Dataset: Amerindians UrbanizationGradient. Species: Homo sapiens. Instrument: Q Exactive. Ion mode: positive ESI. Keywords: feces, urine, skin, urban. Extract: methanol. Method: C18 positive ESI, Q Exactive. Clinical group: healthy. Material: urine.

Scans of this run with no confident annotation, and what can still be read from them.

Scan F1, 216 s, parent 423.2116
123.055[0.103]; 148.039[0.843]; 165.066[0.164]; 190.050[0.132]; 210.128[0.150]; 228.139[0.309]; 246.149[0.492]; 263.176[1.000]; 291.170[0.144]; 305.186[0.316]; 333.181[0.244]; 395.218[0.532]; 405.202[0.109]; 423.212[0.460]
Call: Mass differences fit H2O to 405.202, CO to 395.218, C5H8O4 to 291.170. Candidate ion formulas, none certain: C21H31N2O7+ (100% of fragment height). Top candidate: [M+H]+ of C21H30N2O7. Under C21H31N2O7+: assigned ions: 405.202 C21H29N2O6+, 395.218 C20H31N2O6+, 333.181 C18H25N2O4+, 305.186 C17H25N2O3+, 291.170 C16H23N2O3+, 263.176 C15H23N2O2+, 246.149 C15H20NO2+, 228.139 C15H18NO+, 210.128 C15H16N+, 190.050 C10H8NO3+, 165.066 C8H9N2O2+, 148.039 C8H6NO2+, 123.055 C6H7N2O+. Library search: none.

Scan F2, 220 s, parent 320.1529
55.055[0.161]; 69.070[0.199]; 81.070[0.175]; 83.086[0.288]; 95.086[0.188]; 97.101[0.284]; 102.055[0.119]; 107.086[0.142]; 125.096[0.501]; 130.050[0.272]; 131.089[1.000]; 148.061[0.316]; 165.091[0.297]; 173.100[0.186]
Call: Ion formula probably C14H26NO5S+. (p = 0.50).
Candidates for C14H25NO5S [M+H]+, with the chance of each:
0.07 CCCCCC(CC(=O)NC(CCC(=O)O)C(=O)O)SC (in silico)
0.03 CCCCCC1OC(O)CC1SCC(NC(C)=O)C(=O)O
0.90 other
Annotated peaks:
173.100 C9H17OS+
165.091 C10H13O2+
148.061 C5H10NO4+
131.089 C7H15S+
130.050 C5H8NO3+
125.096 C8H13O+
107.086 C8H11+
102.055 C4H8NO2+
97.101 C7H13+
95.086 C7H11+
83.086 C6H11+
81.070 C6H9+
69.070 C5H9+
55.055 C4H7+

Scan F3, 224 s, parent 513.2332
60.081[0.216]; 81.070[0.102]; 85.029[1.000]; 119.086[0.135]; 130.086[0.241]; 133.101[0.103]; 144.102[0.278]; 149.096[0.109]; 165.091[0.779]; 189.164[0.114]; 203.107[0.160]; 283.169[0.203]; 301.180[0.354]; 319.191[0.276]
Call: Likely formula C25H36O11 ([M+H]+, ion C25H37O11+). (p = 0.78).
Annotated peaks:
319.191 C19H27O4+
301.180 C19H25O3+
283.169 C19H23O2+
203.107 C13H15O2+
189.164 C14H21+
165.091 C10H13O2+
149.096 C10H13O+
133.101 C10H13+
119.086 C9H11+
85.029 C4H5O2+
81.070 C6H9+

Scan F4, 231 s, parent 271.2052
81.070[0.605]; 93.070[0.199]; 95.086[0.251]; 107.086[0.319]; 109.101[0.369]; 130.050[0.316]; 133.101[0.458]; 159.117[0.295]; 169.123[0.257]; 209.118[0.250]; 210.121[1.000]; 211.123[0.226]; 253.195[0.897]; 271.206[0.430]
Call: Composition C19H27O+; not identified further. Likely class: Steroids and steroid derivatives. (p = 0.98).
Candidates, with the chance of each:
0.30 CC12CCC3C(=CC=C4CCCCC43C)C1CCC2=O as [M+H]+
0.11 CC12CCC3C(C(O)C=C4CCCCC43C)C1CCC2=O as [M+H-H2O]+
0.08 Dehydroepiandrosterone, CC12CCC3C(CC=C4CC(O)CCC43C)C1CCC2=O as [M+H-H2O]+
0.03 CC12CCC3C(CC(O)C4=CCCCC43C)C1CCC2=O as [M+H-H2O]+
0.48 other
Annotated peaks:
271.206 precursor
253.195 C19H25+ loss of H2O
159.117 C12H15+
133.101 C10H13+
109.101 C8H13+
107.086 C8H11+
95.086 C7H11+
93.070 C7H9+
81.070 C6H9+

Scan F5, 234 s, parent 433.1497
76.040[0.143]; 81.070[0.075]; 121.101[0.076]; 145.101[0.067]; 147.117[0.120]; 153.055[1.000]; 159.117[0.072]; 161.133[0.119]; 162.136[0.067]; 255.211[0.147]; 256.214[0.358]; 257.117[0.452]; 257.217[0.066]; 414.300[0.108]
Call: Ion formula probably C22H25O9+. (p = 0.77).
Annotated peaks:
257.117 C16H17O3+
161.133 C12H17+
159.117 C12H15+
153.055 C8H9O3+
147.117 C11H15+
145.101 C11H13+
121.101 C9H13+
81.070 C6H9+

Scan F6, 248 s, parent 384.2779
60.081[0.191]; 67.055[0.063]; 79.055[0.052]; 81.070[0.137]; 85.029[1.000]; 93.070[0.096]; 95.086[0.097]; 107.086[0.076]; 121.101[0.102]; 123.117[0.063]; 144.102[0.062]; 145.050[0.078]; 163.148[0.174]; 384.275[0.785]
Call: Fragments with one fitting formula: 163.148 C12H19+, 144.102 C7H14NO2+, 123.117 C9H15+, 121.101 C9H13+, 107.086 C8H11+, 95.086 C7H11+, 93.070 C7H9+, 85.029 C4H5O2+, 81.070 C6H9+, 79.055 C6H7+, 67.055 C5H7+, 60.081 C3H10N+. Formula: undetermined. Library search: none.

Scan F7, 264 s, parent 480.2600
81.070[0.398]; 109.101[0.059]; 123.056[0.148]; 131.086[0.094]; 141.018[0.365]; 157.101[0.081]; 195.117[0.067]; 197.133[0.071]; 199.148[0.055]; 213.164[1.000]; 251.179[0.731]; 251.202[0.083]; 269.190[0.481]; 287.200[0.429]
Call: Ion formula probably C25H38NO8+. (p = 0.55).
Candidates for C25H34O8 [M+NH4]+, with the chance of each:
0.05 6-dehydrotestosterone 17-glucosiduronic acid, CC12CCC(=O)C=C1C=CC1C2CCC2(C)C(OC3OC(C(=O)O)C(O)C(O)C3O)CCC12
0.05 CC12CCC3C(CC=C4C=C(OC5OC(C(=O)O)C(O)C(O)C5O)CCC43C)C1CCC2=O
0.90 other
Annotated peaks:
287.200 C19H27O2+
269.190 C19H25O+
251.202 C16H27O2+
251.179 C19H23+
213.164 C16H21+
199.148 C15H19+
197.133 C15H17+
195.117 C15H15+
157.101 C12H13+
141.018 C6H5O4+
131.086 C10H11+
109.101 C8H13+
81.070 C6H9+

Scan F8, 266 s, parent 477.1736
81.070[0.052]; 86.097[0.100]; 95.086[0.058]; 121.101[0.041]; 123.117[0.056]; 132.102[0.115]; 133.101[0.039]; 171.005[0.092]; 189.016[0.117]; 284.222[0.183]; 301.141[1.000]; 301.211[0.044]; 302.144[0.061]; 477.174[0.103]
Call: Mass differences fit C6H8O6 to 301.141. Fragments with one fitting formula: 132.102 C6H14NO2+, 123.117 C9H15+, 95.086 C7H11+, 86.097 C5H12N+, 81.070 C6H9+. Formula: undetermined. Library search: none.

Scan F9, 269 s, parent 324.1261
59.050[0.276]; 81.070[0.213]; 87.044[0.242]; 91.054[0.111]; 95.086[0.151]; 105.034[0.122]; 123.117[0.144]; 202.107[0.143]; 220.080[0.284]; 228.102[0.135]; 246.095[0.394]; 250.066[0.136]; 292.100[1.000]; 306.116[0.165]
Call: Ion formula probably C16H22NO4S+. (p = 0.69).
Annotated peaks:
306.116 C16H20NO3S+ loss of H2O
292.100 C15H18NO3S+ loss of CH4O
250.066 C13H14O3S+•
246.095 C14H16NOS+ loss of C2H6O3
228.102 C14H14NO2+ loss of C2H8O2S
220.080 C12H14NOS+
202.107 C9H16NO4+
123.117 C9H15+
105.034 C7H5O+
95.086 C7H11+
91.054 C7H7+
87.044 C4H7O2+
81.070 C6H9+
59.050 C3H7O+

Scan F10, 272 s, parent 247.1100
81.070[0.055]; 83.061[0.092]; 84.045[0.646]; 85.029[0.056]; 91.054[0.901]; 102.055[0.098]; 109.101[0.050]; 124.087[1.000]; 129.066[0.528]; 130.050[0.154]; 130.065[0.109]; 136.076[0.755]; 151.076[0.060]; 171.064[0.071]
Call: Fragments with one fitting formula: 130.050 C5H8NO3+, 129.066 C5H9N2O2+, 102.055 C4H8NO2+, 91.054 C7H7+, 85.029 C4H5O2+, 84.045 C4H6NO+, 83.061 C4H7N2+, 81.070 C6H9+. Formula: undetermined. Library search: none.

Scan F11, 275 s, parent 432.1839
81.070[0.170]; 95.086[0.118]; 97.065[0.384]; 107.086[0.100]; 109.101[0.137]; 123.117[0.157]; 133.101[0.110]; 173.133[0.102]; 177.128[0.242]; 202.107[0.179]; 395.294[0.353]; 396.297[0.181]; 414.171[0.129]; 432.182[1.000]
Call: Fragments with one fitting formula: 173.133 C13H17+, 133.101 C10H13+, 123.117 C9H15+, 109.101 C8H13+, 107.086 C8H11+, 95.086 C7H11+, 81.070 C6H9+. Formula: undetermined. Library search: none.

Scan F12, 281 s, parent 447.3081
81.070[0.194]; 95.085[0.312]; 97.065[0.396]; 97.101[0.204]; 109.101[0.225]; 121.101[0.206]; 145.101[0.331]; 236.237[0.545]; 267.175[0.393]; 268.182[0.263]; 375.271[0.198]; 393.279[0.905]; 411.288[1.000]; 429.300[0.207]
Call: Likely formula C27H42O5 ([M+H]+, ion C27H43O5+). Likely class: Steroids and steroid derivatives. (p = 0.79).
Candidates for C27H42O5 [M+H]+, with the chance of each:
0.35 7alpha,12alpha-dihydroxy-3-oxocholest-4-en-27-oic acid, CC(CCCC(C)C1CCC2C3C(O)CC4=CC(=O)CCC4(C)C3CC(O)C12C)C(=O)O
0.07 CC(CCC(O)C(C)C(=O)O)C1CCC2C3C(O)CC4=CC(=O)CCC4(C)C3CCC12C
0.58 other
Annotated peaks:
429.300 C27H41O4+ loss of H2O
411.288 C27H39O3+ loss of 2 H2O
393.279 C27H37O2+ loss of 3 H2O
268.182 C19H24O+•
145.101 C11H13+
121.101 C9H13+
109.101 C8H13+
97.101 C7H13+
97.065 C6H9O+
95.085 C7H11+
81.070 C6H9+

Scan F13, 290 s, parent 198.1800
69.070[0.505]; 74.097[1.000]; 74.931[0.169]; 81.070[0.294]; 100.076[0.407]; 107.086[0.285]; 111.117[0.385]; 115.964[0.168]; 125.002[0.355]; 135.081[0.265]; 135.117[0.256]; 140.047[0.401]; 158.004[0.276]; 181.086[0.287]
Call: Formula: undetermined. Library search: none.

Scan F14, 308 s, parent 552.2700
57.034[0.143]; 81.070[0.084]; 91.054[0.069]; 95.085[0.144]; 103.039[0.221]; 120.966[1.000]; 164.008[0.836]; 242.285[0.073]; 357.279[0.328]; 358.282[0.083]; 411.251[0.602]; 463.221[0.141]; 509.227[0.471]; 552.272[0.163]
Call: Likely formula C26H44NO8P ([M+Na]+, ion C26H44NNaO8P+). Likely class: Glycerophospholipids. (p = 0.92).
Candidates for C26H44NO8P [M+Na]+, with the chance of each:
0.14 CCCCCC=CCC=CCC=CCC=CCCCC(=O)OC(COC=O)COP(=O)(O)OCCN (in silico)
0.06 CCCCCC=CCC=CCC=CCC=CCCCC(=O)OCC(COP(=O)(O)OCCN)OC=O (in silico)
0.80 other
Annotated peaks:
552.272 precursor
509.227 C24H39NaO8P+ loss of C2H5N
463.221 C23H37NaO6P+ loss of C3H7NO2
411.251 C24H36NaO4+
357.279 C24H37O2+
242.285 C16H36N+
164.008 C2H8NNaO4P+
103.039 C4H7O3+
95.085 C7H11+
91.054 C7H7+
81.070 C6H9+
57.034 C3H5O+

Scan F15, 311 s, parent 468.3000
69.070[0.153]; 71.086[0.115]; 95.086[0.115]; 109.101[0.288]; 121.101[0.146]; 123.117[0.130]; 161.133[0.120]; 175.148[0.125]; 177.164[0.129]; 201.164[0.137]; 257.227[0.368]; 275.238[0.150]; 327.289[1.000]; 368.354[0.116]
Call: Fragments with one fitting formula: 161.133 C12H17+, 123.117 C9H15+, 121.101 C9H13+, 109.101 C8H13+, 95.086 C7H11+, 71.086 C5H11+, 69.070 C5H9+. Formula: undetermined. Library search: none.
